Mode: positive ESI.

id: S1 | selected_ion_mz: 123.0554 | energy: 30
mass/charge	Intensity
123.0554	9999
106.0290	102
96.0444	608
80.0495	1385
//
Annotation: [M+H]+ of C6H6N2O, probably Nicotinamide, NC(=O)c1cccnc1. Class: Pyridines and derivatives. Estimated probability 0.75. It comes off at 709 s.
Fragment ions: 123.0554: precursor; 106.0290: C6H4NO+ (loss of NH3); 96.0444: C5H6NO+ (loss of HCN); 80.0495: C5H6N+ (loss of HNCO)
Chance of each structure for C6H6N2O [M+H]+: 75% Nicotinamide, NC(=O)c1cccnc1; 25% something else

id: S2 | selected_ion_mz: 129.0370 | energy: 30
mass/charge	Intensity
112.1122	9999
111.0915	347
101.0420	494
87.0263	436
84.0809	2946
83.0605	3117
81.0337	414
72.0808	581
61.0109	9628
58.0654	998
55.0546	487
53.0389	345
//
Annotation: Small ions: 83.0605 C4H7N2+. The spectrum may be mixed. It comes off at 709 s.

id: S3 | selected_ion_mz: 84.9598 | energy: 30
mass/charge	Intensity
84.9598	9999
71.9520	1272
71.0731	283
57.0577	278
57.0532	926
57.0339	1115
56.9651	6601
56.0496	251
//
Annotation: Reads as inorganic or metal-containing ion. This scan alone may not settle the call. Estimated probability 0.78. It comes off at 709 s.

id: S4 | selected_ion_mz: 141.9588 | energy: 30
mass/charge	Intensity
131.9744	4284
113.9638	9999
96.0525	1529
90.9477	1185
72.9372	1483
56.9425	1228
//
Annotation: Reads as inorganic or metal-containing ion. Estimated probability 0.80. It comes off at 709 s.

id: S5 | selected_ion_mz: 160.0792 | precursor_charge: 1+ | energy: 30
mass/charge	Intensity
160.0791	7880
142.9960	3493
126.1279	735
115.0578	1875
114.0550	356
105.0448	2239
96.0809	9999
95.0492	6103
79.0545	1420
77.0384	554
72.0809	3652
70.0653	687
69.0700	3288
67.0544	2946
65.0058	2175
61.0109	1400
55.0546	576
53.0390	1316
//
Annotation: [M+H]+ of C7H13NOS; best candidate, uncertain: 6-methylsulfinylhexanenitrile, C[S+]([O-])CCCCCC#N. Estimated probability 0.51. It comes off at 710 s.
Fragment ions: 160.0791: precursor; 115.0578: C6H11S+ (loss of CH3NO); 96.0809: C6H10N+ (loss of CH4OS); 95.0492: C6H7O+ (loss of CH7NS); 79.0545: C6H7+ (loss of CH7NOS); 77.0384: C6H5+ (loss of CH9NOS); 72.0809: C4H10N+ (loss of C3H4OS); 70.0653: C4H8N+ (loss of C3H6OS); 69.0700: C5H9+ (loss of C2H5NOS); 67.0544: C5H7+ (loss of C2H7NOS); 65.0058: CH5OS+ (loss of C6H9N); 61.0109: C2H5S+ (loss of C5H9NO); 55.0546: C4H7+ (loss of C3H7NOS); 53.0390: C4H5+ (loss of C3H9NOS)
Chance of each structure for C7H13NOS [M+H]+: 51% 6-methylsulfinylhexanenitrile, C[S+]([O-])CCCCCC#N; 7% 6-(methylthio)hexanenitrile oxide, CSCCCCCC#[N+][O-]; 42% something else

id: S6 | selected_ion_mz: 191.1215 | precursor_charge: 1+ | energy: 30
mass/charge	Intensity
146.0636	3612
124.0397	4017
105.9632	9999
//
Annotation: Reads as inorganic or metal-containing ion. This scan alone may not settle the call. Estimated probability 0.78. It comes off at 710 s.

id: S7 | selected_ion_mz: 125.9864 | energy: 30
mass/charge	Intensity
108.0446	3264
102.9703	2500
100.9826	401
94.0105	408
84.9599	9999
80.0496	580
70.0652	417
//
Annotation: Likely calcium adduct ion: CaC3H4NO2+. Estimated probability 0.65. It comes off at 710 s.

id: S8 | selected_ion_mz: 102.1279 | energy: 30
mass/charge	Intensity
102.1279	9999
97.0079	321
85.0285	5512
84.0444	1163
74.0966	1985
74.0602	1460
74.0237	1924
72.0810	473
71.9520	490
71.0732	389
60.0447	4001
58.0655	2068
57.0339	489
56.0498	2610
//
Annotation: Ion formula C6H16N+; adduct and structure open. The spectrum may be mixed. It comes off at 710 s.

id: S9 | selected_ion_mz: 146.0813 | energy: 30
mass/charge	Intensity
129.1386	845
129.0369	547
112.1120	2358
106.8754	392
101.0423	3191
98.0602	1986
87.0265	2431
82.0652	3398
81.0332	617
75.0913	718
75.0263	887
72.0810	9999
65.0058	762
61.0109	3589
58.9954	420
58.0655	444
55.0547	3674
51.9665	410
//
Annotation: Ion C6H12NO3+, likely [M+H]+ of C6H11NO3; structure open. Class: Carboxylic acids and derivatives. This scan alone may not settle the call. Estimated probability 0.82. The spectrum may be mixed. It comes off at 711 s.
Fragment ions: 98.0602: C5H8NO+ (loss of CH4O2); 82.0652: C5H8N+ (loss of CH2O2 + H2O); 81.0332: C5H5O+ (loss of CH7NO2); 72.0810: C4H10N+ (loss of C2H2O3); 58.0655: C3H8N+ (loss of C3H4O3); 55.0547: C4H7+ (loss of C2H5NO3)
Chance of each structure for C6H11NO3 [M+H]+: 6% 2-formamido-3-methylbutanoic acid, CC(C)C(NC=O)C(=O)O; 4% 3-amino-4-methyl-2-oxopentanoic acid, CC(C)C(N)C(=O)C(=O)O; 4% N-Isobutyrylglycine, CC(C)C(=O)NCC(=O)O; 86% something else

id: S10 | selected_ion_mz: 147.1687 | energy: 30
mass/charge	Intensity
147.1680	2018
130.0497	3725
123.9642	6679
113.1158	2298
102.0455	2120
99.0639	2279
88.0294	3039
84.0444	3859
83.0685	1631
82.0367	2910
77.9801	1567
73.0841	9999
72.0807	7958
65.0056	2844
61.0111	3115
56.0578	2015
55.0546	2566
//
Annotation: Ion formula C7H20N3+; adduct and structure open. What was isolated is the M+1 isotope of that ion. The spectrum may be mixed. It comes off at 711 s.

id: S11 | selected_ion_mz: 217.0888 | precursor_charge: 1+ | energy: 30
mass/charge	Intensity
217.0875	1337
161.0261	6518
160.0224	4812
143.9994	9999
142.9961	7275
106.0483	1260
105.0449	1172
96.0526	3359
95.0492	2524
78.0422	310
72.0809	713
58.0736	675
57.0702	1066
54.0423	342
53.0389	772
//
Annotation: Likely magnesium adduct ion: MgC4H16N3O4Na+. Estimated probability 0.55. It comes off at 711 s.

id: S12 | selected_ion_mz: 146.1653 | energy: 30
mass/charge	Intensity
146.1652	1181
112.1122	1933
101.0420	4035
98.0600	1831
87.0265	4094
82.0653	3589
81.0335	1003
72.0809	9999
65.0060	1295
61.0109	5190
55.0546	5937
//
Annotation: [M+H]+ of C7H19N3; best candidate, uncertain: spermidine, NCCCCNCCCN. The spectrum may be mixed. It comes off at 712 s.

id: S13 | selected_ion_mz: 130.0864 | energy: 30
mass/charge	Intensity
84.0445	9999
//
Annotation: [M+H]+ of C6H11NO2; best candidate, uncertain: Pipecolic acid, O=C(O)C1CCCCN1. Class: Carboxylic acids and derivatives. Estimated probability 0.65. The spectrum may be mixed. It comes off at 712 s.
Fragment ions: 84.0445: C4H6NO+ (loss of C2H6O)
Chance of each structure for C6H11NO2 [M+H]+: 65% Pipecolic acid, O=C(O)C1CCCCN1; 35% something else

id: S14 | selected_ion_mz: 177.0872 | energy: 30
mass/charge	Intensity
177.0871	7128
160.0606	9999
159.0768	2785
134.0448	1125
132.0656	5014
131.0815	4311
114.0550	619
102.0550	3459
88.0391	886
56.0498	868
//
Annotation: [M+H]+ of C6H12N2O4, probably 2-[2-aminoethyl(carboxymethyl)amino]acetic acid, NCCN(CC(=O)O)CC(=O)O. Class: Carboxylic acids and derivatives. Estimated probability 0.71. It comes off at 712 s.
Fragment ions: 177.0871: precursor; 160.0606: C6H10NO4+ (loss of NH3); 159.0768: C6H11N2O3+ (loss of H2O); 134.0448: C4H8NO4+ (loss of C2H5N); 132.0656: C5H10NO3+ (loss of CH3NO); 131.0815: C5H11N2O2+ (loss of CH2O2); 114.0550: C5H8NO2+ (loss of CH5NO2); 102.0550: C4H8NO2+ (loss of C2H5NO2); 88.0391: C3H6NO2+ (loss of C3H7NO2); 56.0498: C3H6N+ (loss of C3H7NO4)
Chance of each structure for C6H12N2O4 [M+H]+: 71% 2-[2-aminoethyl(carboxymethyl)amino]acetic acid, NCCN(CC(=O)O)CC(=O)O; 4% Ethylenediaminediacetic acid, O=C(O)CNCCNCC(=O)O; 25% something else

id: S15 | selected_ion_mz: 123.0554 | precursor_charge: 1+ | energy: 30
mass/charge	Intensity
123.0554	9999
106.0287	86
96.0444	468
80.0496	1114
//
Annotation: [M+H]+ of C6H6N2O, probably Nicotinamide, NC(=O)c1cccnc1. Class: Pyridines and derivatives. Estimated probability 0.75. It comes off at 713 s.
Fragment ions: 123.0554: precursor; 106.0287: C6H4NO+ (loss of NH3); 96.0444: C5H6NO+ (loss of HCN); 80.0496: C5H6N+ (loss of HNCO)
Chance of each structure for C6H6N2O [M+H]+: 75% Nicotinamide, NC(=O)c1cccnc1; 25% something else

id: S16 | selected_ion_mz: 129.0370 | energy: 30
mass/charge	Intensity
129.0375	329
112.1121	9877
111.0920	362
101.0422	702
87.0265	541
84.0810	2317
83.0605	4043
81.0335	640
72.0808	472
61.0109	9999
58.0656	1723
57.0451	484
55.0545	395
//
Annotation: Small ions: 83.0605 C4H7N2+, 81.0335 C5H5O+. The spectrum may be mixed. It comes off at 713 s.

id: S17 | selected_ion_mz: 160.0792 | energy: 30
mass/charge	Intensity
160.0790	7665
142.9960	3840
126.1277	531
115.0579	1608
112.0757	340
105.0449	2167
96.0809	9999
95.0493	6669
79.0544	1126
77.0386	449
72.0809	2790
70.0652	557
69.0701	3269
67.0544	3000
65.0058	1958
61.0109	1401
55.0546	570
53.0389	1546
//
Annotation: [M+H]+ of C7H13NOS; best candidate, uncertain: 6-methylsulfinylhexanenitrile, C[S+]([O-])CCCCCC#N. Estimated probability 0.51. It comes off at 713 s.
Fragment ions: 160.0790: precursor; 115.0579: C6H11S+ (loss of CH3NO); 96.0809: C6H10N+ (loss of CH4OS); 95.0493: C6H7O+ (loss of CH7NS); 79.0544: C6H7+ (loss of CH7NOS); 77.0386: C6H5+ (loss of CH9NOS); 72.0809: C4H10N+ (loss of C3H4OS); 70.0652: C4H8N+ (loss of C3H6OS); 69.0701: C5H9+ (loss of C2H5NOS); 67.0544: C5H7+ (loss of C2H7NOS); 65.0058: CH5OS+ (loss of C6H9N); 61.0109: C2H5S+ (loss of C5H9NO); 55.0546: C4H7+ (loss of C3H7NOS); 53.0389: C4H5+ (loss of C3H9NOS)
Chance of each structure for C7H13NOS [M+H]+: 51% 6-methylsulfinylhexanenitrile, C[S+]([O-])CCCCCC#N; 7% 6-(methylthio)hexanenitrile oxide, CSCCCCCC#[N+][O-]; 42% something else

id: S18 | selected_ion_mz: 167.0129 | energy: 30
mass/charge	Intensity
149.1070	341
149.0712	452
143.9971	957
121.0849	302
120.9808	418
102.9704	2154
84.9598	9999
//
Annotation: Reads as inorganic or metal-containing ion. Estimated probability 0.80. It comes off at 713 s.

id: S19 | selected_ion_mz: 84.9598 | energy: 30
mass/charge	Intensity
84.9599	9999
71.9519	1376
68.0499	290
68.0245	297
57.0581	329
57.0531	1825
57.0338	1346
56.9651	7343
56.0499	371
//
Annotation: Reads as inorganic or metal-containing ion. Estimated probability 0.80. It comes off at 713 s.

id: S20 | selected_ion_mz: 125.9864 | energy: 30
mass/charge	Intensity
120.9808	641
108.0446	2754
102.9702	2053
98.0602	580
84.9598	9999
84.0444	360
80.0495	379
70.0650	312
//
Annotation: Likely calcium adduct ion: CaC3H4NO2+. Estimated probability 0.65. It comes off at 713 s.

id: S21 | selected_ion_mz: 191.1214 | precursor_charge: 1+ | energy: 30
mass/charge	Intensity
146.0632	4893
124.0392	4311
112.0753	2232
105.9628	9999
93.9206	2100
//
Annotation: Reads as inorganic or metal-containing ion. This scan alone may not settle the call. Estimated probability 0.78. It comes off at 714 s.

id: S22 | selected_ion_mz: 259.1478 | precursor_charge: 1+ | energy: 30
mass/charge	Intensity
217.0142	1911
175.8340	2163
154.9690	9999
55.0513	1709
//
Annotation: Reads as inorganic or metal-containing ion. This scan alone may not settle the call. Estimated probability 0.78. It comes off at 714 s.

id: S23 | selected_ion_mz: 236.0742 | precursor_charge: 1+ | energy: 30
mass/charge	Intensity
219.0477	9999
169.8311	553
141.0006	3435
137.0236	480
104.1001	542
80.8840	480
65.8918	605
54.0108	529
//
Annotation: Best ion formula, uncertain: C12H14NO2S+. Estimated probability 0.51. It comes off at 714 s.
Fragment ions: 219.0477: C12H11O2S+ (loss of NH3); 141.0006: C6H5O2S+ (loss of C6H9N)

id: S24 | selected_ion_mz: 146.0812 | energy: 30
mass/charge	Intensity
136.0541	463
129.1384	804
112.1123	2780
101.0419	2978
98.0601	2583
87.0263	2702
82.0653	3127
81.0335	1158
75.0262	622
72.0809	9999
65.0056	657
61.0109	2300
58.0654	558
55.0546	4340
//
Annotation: Ion C6H12NO3+, likely [M+H]+ of C6H11NO3; structure open. Class: Carboxylic acids and derivatives. Estimated probability 0.88. The spectrum may be mixed. It comes off at 714 s.
Fragment ions: 98.0601: C5H8NO+ (loss of CH4O2); 82.0653: C5H8N+ (loss of CH2O2 + H2O); 81.0335: C5H5O+ (loss of CH7NO2); 72.0809: C4H10N+ (loss of C2H2O3); 58.0654: C3H8N+ (loss of C3H4O3); 55.0546: C4H7+ (loss of C2H5NO3)
Chance of each structure for C6H11NO3 [M+H]+: 7% 2-formamido-3-methylbutanoic acid, CC(C)C(NC=O)C(=O)O; 5% 3-amino-4-methyl-2-oxopentanoic acid, CC(C)C(N)C(=O)C(=O)O; 4% N-Isobutyrylglycine, CC(C)C(=O)NCC(=O)O; 84% something else

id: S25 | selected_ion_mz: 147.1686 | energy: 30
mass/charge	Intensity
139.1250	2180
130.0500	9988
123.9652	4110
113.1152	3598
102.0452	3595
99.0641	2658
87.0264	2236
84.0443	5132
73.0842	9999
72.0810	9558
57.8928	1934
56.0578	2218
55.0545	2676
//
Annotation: Ion formula C7H20N3+; adduct and structure open. What was isolated is the M+1 isotope of that ion. The spectrum may be mixed. It comes off at 714 s.

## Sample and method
Organism or sample type: Arabidopsis thaliana
Acquired on: Thermo Q Exactive HF hybrid Orbitrap
Method: HILIC amide, positive mode
Material: plant tissue
Title: Arabidopsis Nit1 knockout metabolomics
